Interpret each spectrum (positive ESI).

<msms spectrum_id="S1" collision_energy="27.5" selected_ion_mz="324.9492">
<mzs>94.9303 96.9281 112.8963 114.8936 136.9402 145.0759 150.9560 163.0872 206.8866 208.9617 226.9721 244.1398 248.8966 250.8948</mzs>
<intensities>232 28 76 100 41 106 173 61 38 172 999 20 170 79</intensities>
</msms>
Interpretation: Likely inorganic or metal-containing ion. Confidence 0.65.

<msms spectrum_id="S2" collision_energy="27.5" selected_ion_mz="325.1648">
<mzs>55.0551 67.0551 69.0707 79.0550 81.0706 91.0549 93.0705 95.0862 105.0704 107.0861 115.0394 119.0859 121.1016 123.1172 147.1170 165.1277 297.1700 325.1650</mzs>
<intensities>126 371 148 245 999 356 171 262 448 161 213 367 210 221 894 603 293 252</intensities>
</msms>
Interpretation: Precursor loses CO to 297.1700. Small ions: 165.1277 C11H17O+, 147.1170 C11H15+, 123.1172 C9H15+, 121.1016 C9H13+, 119.0859 C9H11+, 115.0394 C5H7O3+, 107.0861 C8H11+, 105.0704 C8H9+, 95.0862 C7H11+, 93.0705 C7H9+, 91.0549 C7H7+, 81.0706 C6H9+.

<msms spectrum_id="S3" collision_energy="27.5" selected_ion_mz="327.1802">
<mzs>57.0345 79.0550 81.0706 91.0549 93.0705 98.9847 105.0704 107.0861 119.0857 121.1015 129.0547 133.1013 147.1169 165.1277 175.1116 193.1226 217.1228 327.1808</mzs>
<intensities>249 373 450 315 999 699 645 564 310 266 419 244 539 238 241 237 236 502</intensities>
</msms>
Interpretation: Ion formula probably C17H27O6+. Confidence 0.77.
Peaks:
m/z 327.1808 C17H27O6+ precursor
m/z 217.1228 C14H17O2+ (C3H10O4 lost)
m/z 193.1226 C12H17O2+ (C5H10O4 lost)
m/z 175.1116 C12H15O+ (C5H12O5 lost)
m/z 165.1277 C11H17O+ (C6H10O5 lost)
m/z 147.1169 C11H15+ (C6H12O6 lost)
m/z 133.1013 C10H13+ (C7H14O6 lost)
m/z 129.0547 C6H9O3+ (C11H18O3 lost)
m/z 121.1015 C9H13+
m/z 119.0857 C9H11+
m/z 107.0861 C8H11+
m/z 105.0704 C8H9+
m/z 93.0705 C7H9+
m/z 91.0549 C7H7+
m/z 81.0706 C6H9+
m/z 79.0550 C6H7+
m/z 57.0345 C3H5O+

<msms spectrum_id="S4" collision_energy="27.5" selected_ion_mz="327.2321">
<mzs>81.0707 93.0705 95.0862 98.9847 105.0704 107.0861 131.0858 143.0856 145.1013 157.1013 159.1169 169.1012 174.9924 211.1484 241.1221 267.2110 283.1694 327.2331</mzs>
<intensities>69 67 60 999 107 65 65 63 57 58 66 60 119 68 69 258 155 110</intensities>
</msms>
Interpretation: The ion is C22H31O2+. Some main peaks are unassigned, so the spectrum may be mixed.

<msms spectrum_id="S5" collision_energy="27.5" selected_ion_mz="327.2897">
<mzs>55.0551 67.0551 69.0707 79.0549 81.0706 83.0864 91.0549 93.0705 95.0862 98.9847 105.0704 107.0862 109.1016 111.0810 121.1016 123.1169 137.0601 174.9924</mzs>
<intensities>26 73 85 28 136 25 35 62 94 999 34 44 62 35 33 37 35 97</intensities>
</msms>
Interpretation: Ion C20H39O3+, likely [M+H]+ of C20H38O3; structure open. Some main peaks are unassigned, so the spectrum may be mixed.

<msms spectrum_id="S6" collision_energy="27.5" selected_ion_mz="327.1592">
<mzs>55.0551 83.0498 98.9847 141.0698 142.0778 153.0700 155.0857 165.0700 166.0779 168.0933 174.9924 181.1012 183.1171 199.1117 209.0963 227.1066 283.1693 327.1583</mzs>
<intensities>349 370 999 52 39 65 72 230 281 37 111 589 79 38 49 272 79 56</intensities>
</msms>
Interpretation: The ion is C20H23O4+. Confidence 1.00.
Peaks:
m/z 327.1583 C20H23O4+ precursor
m/z 283.1693 C19H23O2+ (CO2 lost)
m/z 227.1066 C15H15O2+ (C5H8O2 lost)
m/z 209.0963 C15H13O+ (C5H10O3 lost)
m/z 183.1171 C14H15+ (C6H8O4 lost)
m/z 181.1012 C14H13+ (C6H10O4 lost)
m/z 166.0779 C13H10+•
m/z 165.0700 C13H9+ (C7H14O4 lost)
m/z 155.0857 C12H11+ (C8H12O4 lost)
m/z 153.0700 C12H9+ (C8H14O4 lost)
m/z 141.0698 C11H9+ (C9H14O4 lost)
m/z 83.0498 C5H7O+
m/z 55.0551 C4H7+

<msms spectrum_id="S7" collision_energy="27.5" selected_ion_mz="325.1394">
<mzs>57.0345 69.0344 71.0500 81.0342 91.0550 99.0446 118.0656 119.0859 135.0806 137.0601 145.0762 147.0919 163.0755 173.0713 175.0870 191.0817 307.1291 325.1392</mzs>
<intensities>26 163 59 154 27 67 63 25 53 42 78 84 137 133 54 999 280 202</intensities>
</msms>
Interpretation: Likely Quinoxalinedione + 2Methyl +, Cc1cc2[nH]c(=O)c(=O)n(CC(O)C(O)C(O)CO)c2cc1C (C15H20N2O6, [M+H]+). Likely class: Diazanaphthalenes. Confidence 0.81.
Chance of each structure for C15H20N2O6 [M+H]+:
0.81 Quinoxalinedione + 2Methyl +, Cc1cc2[nH]c(=O)c(=O)n(CC(O)C(O)C(O)CO)c2cc1C
0.19 other
Peaks:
m/z 325.1392 C15H21N2O6+ precursor
m/z 307.1291 C15H19N2O5+ (H2O lost)
m/z 191.0817 C10H11N2O2+ (*n1c(=O)c(=O)[nH]c2cc(C)c(C)cc21)
m/z 175.0870 C10H11N2O+ (C5H10O5 lost)
m/z 173.0713 C10H9N2O+ (C5H12O5 lost)
m/z 163.0755 C10H11O2+ (C5H10N2O4 lost)
m/z 147.0919 C9H11N2+ (C6H10O6 lost)
m/z 145.0762 C9H9N2+ (C6H12O6 lost)
m/z 137.0601 C8H9O2+ (C7H12N2O4 lost)
m/z 135.0806 C9H11O+ (C6H10N2O5 lost)
m/z 118.0656 C8H8N+
m/z 99.0446 C5H7O2+
m/z 81.0342 C5H5O+
m/z 71.0500 C4H7O+
m/z 69.0344 C4H5O+

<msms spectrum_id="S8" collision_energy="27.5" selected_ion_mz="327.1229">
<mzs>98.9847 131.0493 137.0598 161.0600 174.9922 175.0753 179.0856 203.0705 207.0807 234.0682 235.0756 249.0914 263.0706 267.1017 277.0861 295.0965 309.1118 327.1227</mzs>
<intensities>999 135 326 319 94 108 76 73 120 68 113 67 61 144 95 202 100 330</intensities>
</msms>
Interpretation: The ion is C19H19O5+. Confidence 1.00.
Peaks:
m/z 327.1227 C19H19O5+ precursor
m/z 295.0965 C18H15O4+ (CH4O lost)
m/z 277.0861 C18H13O3+ (CH6O2 lost)
m/z 267.1017 C17H15O3+ (C2H4O2 lost)
m/z 263.0706 C17H11O3+ (C2H8O2 lost)
m/z 249.0914 C17H13O2+ (C2H6O3 lost)
m/z 235.0756 C16H11O2+ (C3H8O3 lost)
m/z 207.0807 C15H11O+ (C4H8O4 lost)
m/z 203.0705 C12H11O3+ (C7H8O2 lost)
m/z 179.0856 C14H11+ (C5H8O5 lost)
m/z 175.0753 C11H11O2+ (C8H8O3 lost)
m/z 161.0600 C10H9O2+ (C9H10O3 lost)
m/z 137.0598 C8H9O2+ (C11H10O3 lost)
m/z 131.0493 C9H7O+ (C10H12O4 lost)

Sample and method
Study organism: Helianthus annuus
Instrument: Q Exactive
Data set: Reference metabolome of Helianthus annuus, several tissues, redundant spectra removed
